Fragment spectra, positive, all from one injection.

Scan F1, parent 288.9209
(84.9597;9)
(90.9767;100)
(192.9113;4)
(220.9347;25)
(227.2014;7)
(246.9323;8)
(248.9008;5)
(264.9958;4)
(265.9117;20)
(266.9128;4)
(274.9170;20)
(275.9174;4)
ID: Reads as inorganic or metal-containing ion. Estimated probability 0.80. Eluted at 1.9 min.

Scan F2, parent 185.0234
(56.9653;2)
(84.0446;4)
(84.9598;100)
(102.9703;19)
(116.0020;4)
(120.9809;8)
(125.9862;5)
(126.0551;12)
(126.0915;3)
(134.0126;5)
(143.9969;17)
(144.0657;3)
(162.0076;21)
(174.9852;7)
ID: Reads as calcium adduct ion (CaC5H9N2O3+). Estimated probability 0.93. Eluted at 2.0 min.

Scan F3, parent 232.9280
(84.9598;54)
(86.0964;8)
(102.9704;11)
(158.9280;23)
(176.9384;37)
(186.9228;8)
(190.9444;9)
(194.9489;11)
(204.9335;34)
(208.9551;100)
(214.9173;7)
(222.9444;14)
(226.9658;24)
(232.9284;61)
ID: Reads as inorganic or metal-containing ion. Estimated probability 0.80. Eluted at 2.0 min.

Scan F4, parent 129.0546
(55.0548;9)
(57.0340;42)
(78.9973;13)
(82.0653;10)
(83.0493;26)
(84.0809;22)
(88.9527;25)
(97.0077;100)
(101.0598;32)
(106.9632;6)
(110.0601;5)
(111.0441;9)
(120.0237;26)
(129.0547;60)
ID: Precursor loses CO to 101.0598, CH2O2 to 83.0493. Fragments with one fitting formula: 111.0441 C6H7O2+, 101.0598 C5H9O2+, 83.0493 C5H7O+, 57.0340 C3H5O+, 55.0548 C4H7+. Eluted at 2.0 min.

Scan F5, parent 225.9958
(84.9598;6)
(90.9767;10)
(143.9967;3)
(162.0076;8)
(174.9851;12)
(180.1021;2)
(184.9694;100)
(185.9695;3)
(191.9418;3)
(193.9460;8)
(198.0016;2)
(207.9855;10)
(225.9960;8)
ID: Reads as inorganic or metal-containing ion. Estimated probability 0.80. Eluted at 2.0 min.

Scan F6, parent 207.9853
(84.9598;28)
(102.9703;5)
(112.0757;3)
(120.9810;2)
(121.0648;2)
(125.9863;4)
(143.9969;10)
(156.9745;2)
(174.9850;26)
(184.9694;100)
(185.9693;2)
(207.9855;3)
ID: Reads as inorganic or metal-containing ion. Estimated probability 0.80. Eluted at 2.0 min.

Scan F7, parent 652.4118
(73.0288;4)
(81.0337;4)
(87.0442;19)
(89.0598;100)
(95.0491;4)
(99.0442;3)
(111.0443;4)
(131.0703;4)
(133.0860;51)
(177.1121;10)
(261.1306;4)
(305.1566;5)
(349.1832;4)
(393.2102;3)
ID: [M+NH4]+ of C28H58O15; best candidate, uncertain: HO-PEG14-OH, OCCOCCOCCOCCOCCOCCOCCOCCOCCOCCOCCOCCOCCOCCO. Likely class: Organooxygen compounds. Estimated probability 0.67. Eluted at 2.0 min.
Chance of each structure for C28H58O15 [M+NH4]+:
  0.67 HO-PEG14-OH, OCCOCCOCCOCCOCCOCCOCCOCCOCCOCCOCCOCCOCCOCCO
  0.33 something else

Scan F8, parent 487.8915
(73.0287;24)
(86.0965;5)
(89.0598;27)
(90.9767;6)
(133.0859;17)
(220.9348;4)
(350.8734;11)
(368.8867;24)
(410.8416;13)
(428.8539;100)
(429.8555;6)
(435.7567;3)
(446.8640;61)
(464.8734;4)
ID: Reads as inorganic or metal-containing ion. Estimated probability 0.80. Eluted at 2.1 min.

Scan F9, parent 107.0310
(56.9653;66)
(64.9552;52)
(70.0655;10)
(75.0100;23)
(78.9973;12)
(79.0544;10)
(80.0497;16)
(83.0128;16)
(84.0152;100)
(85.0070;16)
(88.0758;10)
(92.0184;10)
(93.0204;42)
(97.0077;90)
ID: No confident match or formula. Eluted at 2.1 min.

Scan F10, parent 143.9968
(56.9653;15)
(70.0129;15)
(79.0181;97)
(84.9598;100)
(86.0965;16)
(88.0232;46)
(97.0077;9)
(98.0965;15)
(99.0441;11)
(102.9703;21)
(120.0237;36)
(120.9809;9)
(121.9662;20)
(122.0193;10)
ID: Reads as inorganic or metal-containing ion. This scan alone may not settle the call. Estimated probability 0.78. Eluted at 2.1 min.

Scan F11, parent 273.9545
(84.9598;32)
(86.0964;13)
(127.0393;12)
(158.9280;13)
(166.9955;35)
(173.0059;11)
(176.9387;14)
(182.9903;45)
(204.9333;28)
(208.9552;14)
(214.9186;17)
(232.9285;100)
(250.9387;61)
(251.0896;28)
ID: Reads as inorganic or metal-containing ion. Estimated probability 0.80. Eluted at 2.1 min.

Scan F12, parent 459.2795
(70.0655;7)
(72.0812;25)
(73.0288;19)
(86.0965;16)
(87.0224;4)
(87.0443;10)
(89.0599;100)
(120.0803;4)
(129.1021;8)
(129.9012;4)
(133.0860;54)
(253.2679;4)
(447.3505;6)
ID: Fragments with one fitting formula: 133.0860 C6H13O3+, 89.0599 C4H9O2+, 86.0965 C5H12N+, 73.0288 C3H5O2+, 72.0812 C4H10N+. Possible markers: 133.0860 (polyethylene glycol unit), 89.0599 (polyethylene glycol unit), 86.0965 (leucine or isoleucine immonium). Eluted at 2.1 min.

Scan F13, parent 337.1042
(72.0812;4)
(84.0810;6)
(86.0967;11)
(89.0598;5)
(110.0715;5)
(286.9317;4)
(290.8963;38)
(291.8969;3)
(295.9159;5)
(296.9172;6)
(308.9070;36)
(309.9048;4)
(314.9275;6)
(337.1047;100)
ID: Fragments with one fitting formula: 89.0598 C4H9O2+, 86.0967 C5H12N+, 84.0810 C5H10N+, 72.0812 C4H10N+. Possible markers: 86.0967 (leucine or isoleucine immonium), 84.0810 (lysine or pipecolate immonium). Eluted at 2.2 min.

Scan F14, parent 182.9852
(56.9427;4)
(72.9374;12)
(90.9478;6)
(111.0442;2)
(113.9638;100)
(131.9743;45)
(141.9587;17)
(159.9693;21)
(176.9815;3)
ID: Reads as inorganic or metal-containing ion. Estimated probability 0.80. Eluted at 2.2 min.

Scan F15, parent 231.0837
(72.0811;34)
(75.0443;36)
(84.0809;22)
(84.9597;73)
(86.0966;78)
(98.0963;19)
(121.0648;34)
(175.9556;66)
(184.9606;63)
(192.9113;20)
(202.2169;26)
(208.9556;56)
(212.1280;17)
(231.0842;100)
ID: Fragments with one fitting formula: 121.0648 C8H9O+, 84.0809 C5H10N+, 75.0443 C3H7O2+, 72.0811 C4H10N+. Possible markers: 84.0809 (lysine or pipecolate immonium). Eluted at 2.2 min.

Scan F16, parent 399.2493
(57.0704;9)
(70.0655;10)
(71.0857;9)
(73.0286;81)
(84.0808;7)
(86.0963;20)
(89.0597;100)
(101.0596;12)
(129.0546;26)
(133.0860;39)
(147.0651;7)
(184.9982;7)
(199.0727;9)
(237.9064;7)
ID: Fragments with one fitting formula: 133.0860 C6H13O3+, 89.0597 C4H9O2+, 86.0963 C5H12N+, 73.0286 C3H5O2+, 70.0655 C4H8N+. Possible markers: 133.0860 (polyethylene glycol unit), 89.0597 (polyethylene glycol unit), 86.0963 (leucine or isoleucine immonium). Ranked ion formulas (unconfirmed): C20H35N2O6+ (83% of fragment height). Eluted at 2.2 min.

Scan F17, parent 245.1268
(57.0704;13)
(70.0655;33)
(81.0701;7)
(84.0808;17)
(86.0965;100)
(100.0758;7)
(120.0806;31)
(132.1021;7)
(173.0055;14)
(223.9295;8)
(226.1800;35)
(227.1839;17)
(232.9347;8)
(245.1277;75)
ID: Best ion formula, uncertain: C14H17N2O2+. This scan alone may not settle the call. Estimated probability 0.79. Eluted at 2.2 min.
Chance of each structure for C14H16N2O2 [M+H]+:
  0.18 CCC1NC(C(=O)O)Cc2c1[nH]c1ccccc21
  0.10 CC1(C)NC(C(=O)O)Cc2c1[nH]c1ccccc21
  0.72 something else

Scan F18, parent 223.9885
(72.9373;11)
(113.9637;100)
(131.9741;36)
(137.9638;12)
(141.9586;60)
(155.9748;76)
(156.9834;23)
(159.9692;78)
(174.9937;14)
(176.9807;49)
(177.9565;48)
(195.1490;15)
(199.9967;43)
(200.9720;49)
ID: Reads as inorganic or metal-containing ion. Estimated probability 0.80. Eluted at 2.2 min.

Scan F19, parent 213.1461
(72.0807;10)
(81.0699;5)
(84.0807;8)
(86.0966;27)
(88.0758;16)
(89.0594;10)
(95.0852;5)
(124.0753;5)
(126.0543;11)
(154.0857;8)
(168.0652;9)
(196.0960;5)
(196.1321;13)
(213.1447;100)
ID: Fragments with one fitting formula: 89.0594 C4H9O2+. Possible markers: 89.0594 (polyethylene glycol unit). Eluted at 2.2 min.

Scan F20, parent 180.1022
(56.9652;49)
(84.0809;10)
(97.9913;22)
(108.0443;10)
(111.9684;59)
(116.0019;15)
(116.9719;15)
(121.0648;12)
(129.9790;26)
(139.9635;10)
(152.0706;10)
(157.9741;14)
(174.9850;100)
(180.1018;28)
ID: Precursor loses C2H4 to 152.0706. Fragment formulas: 152.0706 C8H10NO2+, 121.0648 C8H9O+. Likely formula C10H13NO2 ([M+H]+, ion C10H14NO2+). Some main peaks are unassigned, so the spectrum may be mixed. Eluted at 2.2 min.

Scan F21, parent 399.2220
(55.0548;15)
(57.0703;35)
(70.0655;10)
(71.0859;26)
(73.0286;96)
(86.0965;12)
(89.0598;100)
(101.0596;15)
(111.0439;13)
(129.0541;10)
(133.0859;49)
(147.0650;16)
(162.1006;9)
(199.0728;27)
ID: Fragments with one fitting formula: 89.0598 C4H9O2+, 73.0286 C3H5O2+, 71.0859 C5H11+, 57.0703 C4H9+, 55.0548 C4H7+. Possible markers: 89.0598 (polyethylene glycol unit). Eluted at 2.2 min.

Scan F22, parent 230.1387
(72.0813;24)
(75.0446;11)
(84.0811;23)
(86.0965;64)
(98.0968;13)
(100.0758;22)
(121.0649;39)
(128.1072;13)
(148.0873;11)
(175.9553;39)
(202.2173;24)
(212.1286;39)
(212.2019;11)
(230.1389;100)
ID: Precursor loses H2O to 212.1286, C5H8O4 to 98.0968, C6H10O4 to 84.0811. Composition C11H20NO4+; not identified further. This scan alone may not settle the call. Estimated probability 0.97. Eluted at 2.3 min.

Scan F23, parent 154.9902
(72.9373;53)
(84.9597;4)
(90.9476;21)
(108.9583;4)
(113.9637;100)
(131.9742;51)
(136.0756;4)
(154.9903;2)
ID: Reads as inorganic or metal-containing ion. Estimated probability 0.80. Eluted at 2.3 min.

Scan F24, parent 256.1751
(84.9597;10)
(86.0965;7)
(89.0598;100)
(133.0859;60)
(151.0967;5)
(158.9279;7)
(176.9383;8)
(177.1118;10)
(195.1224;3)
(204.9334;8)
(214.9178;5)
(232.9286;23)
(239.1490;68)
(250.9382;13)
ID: Precursor loses NH3 to 239.1490. Peaks explained: 239.1490 C10H23O6+, 177.1118 C8H17O4+, 151.0967 C6H15O4+, 133.0859 C6H13O3+, 89.0598 C4H9O2+. [M+NH4]+ of C10H22O6; probably pentaethylene glycol, OCCOCCOCCOCCOCCO or a near isomer. Likely class: Organooxygen compounds. Estimated probability 0.77. Eluted at 2.3 min.
Chance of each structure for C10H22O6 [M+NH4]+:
  0.41 pentaethylene glycol, OCCOCCOCCOCCOCCO
  0.59 something else

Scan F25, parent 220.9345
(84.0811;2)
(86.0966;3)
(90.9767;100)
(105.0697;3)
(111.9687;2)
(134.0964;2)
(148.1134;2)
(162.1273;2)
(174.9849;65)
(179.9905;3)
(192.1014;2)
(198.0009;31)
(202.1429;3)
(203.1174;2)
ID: Reads as inorganic or metal-containing ion. Estimated probability 0.80. Eluted at 2.3 min.

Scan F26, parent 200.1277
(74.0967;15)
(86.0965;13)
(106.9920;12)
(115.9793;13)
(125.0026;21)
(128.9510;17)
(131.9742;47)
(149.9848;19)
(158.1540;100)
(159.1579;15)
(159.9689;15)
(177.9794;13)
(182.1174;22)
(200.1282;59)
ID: Precursor loses H2O to 182.1174. Fragment formulas: 182.1174 C10H16NO2+, 86.0965 C5H12N+, 74.0967 C4H12N+. Likely formula C10H17NO3 ([M+H]+, ion C10H18NO3+). Some main peaks are unassigned, so the spectrum may be mixed. Eluted at 2.3 min.

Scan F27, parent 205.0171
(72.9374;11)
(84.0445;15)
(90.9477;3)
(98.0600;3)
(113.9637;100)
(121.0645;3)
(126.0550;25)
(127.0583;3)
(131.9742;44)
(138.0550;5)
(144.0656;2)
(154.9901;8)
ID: Reads as inorganic or metal-containing ion. This scan alone may not settle the call. Estimated probability 0.78. Eluted at 2.3 min.

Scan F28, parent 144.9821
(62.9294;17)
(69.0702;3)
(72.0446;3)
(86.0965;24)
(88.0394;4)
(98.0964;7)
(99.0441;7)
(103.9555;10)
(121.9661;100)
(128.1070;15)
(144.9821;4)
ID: Reads as inorganic or metal-containing ion. Estimated probability 0.80. Eluted at 2.4 min.

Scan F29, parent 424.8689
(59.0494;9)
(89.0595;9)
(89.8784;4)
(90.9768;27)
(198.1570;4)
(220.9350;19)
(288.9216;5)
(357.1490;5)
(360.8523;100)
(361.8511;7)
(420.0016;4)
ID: Reads as inorganic or metal-containing ion. Estimated probability 0.80. Eluted at 2.4 min.

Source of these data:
Acquired on: Q Exactive
Study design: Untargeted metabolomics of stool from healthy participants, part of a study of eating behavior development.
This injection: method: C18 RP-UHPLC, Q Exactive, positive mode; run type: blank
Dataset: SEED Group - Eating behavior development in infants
